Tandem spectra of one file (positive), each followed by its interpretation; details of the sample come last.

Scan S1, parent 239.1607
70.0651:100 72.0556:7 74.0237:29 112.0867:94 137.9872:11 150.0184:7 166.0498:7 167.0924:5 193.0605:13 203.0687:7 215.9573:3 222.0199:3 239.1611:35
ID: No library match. Formula: undetermined. Low-mass fragments fit 112.0867 C5H10N3+, 72.0556 C2H6N3+. It comes off at 7.6 min.

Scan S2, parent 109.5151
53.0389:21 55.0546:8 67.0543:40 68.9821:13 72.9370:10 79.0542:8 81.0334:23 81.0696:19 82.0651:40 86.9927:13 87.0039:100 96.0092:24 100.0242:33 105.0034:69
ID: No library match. Formula: undetermined. It comes off at 7.6 min.

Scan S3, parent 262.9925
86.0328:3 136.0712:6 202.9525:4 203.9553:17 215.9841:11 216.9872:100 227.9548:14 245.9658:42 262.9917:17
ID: Reads as inorganic or metal-containing ion. It comes off at 7.6 min.

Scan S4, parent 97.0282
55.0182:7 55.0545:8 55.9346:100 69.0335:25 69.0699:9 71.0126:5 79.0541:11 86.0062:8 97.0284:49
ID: Ion formula probably C5H5O2+. It comes off at 7.6 min.

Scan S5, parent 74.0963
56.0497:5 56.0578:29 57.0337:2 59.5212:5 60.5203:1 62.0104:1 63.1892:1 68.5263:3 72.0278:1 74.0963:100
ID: Ion formula C4H12N+; adduct and structure open. It comes off at 7.7 min.

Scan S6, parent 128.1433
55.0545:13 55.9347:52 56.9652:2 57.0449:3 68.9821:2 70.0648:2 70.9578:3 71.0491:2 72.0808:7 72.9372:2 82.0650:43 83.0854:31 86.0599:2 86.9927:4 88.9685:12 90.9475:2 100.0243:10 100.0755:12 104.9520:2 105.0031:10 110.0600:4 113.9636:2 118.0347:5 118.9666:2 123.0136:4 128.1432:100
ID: Likely formula C8H17N ([M+H]+, ion C8H18N+). It comes off at 7.7 min.

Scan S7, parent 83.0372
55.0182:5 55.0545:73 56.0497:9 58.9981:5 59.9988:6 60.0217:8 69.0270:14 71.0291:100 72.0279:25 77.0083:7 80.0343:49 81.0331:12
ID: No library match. Formula: undetermined. Low-mass fragments fit 55.0182 C3H3O+. It comes off at 7.7 min.

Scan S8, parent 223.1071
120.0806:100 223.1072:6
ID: [M+H]+ of C11H14N2O3; a weak lead is Glycyl-phenylalanine, NCC(=O)NC(Cc1ccccc1)C(=O)O or something close to it. Likely class: Carboxylic acids and derivatives. It comes off at 7.7 min.
Assigned peaks: 223.1072 precursor | 120.0806 C8H10N+
Possible structures for C11H14N2O3 [M+H]+ (probability): 0.61 Glycyl-phenylalanine, NCC(=O)NC(Cc1ccccc1)C(=O)O | 0.39 not listed

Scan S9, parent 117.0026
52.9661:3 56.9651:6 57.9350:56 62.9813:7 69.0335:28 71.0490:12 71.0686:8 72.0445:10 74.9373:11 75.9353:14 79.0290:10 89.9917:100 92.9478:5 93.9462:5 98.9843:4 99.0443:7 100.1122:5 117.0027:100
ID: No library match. Formula: undetermined. Mass differences fit HCN to 89.9917. It comes off at 7.7 min.

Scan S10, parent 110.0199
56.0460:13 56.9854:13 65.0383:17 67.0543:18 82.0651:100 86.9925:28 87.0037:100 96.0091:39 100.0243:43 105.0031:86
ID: Reads as magnesium adduct ion (MgC2H4N3O+). A better scan would help confirm this. It comes off at 7.7 min.

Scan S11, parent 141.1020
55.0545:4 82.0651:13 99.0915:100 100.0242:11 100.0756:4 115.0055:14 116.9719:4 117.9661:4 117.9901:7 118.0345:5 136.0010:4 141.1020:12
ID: Tentatively N-(4-cyanobutyl)acetamide, CC(=O)NCCCCC#N (C7H12N2O, [M+H]+). It comes off at 7.7 min.
Assigned peaks: 141.1020 precursor | 99.0915 C5H11N2+ | 82.0651 C5H8N+
Possible structures for C7H12N2O [M+H]+ (probability): 0.68 N-(4-cyanobutyl)acetamide, CC(=O)NCCCCC#N | 0.32 not listed

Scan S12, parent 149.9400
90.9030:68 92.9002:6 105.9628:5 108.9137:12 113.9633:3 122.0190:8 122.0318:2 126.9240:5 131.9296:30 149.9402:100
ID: Reads as inorganic or metal-containing ion. It comes off at 7.7 min.

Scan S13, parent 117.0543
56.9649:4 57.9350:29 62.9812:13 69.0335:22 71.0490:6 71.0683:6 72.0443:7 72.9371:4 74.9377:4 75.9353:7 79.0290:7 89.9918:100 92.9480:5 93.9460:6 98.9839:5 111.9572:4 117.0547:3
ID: Ion formula C5H9O3+; adduct and structure open. A better scan would help confirm this. It comes off at 7.7 min.

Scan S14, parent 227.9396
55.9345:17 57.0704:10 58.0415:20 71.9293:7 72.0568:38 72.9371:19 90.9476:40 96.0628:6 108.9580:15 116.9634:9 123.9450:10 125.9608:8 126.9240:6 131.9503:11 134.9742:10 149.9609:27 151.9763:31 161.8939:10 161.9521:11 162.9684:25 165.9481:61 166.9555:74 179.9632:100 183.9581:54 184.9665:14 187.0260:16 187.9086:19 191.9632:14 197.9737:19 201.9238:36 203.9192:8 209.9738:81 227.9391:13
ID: Reads as inorganic or metal-containing ion. It comes off at 7.7 min.

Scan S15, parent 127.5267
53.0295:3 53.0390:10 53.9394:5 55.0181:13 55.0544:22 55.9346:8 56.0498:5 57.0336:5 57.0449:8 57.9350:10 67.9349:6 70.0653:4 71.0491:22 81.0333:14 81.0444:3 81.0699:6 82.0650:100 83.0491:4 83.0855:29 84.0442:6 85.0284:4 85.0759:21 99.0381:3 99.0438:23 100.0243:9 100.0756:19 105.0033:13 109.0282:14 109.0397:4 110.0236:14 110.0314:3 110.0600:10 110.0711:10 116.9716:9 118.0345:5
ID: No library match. Formula: undetermined. It comes off at 7.7 min.

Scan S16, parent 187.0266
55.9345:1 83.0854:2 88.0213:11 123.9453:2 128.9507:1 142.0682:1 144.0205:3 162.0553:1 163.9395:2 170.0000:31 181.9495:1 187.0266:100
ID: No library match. Formula: undetermined. Mass differences fit NH3 to 170.0000, HNCO to 144.0205. It comes off at 7.7 min.

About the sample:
Source: Homo sapiens
Method: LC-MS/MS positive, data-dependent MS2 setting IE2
Material: serum (reference material SRM 971)
Project: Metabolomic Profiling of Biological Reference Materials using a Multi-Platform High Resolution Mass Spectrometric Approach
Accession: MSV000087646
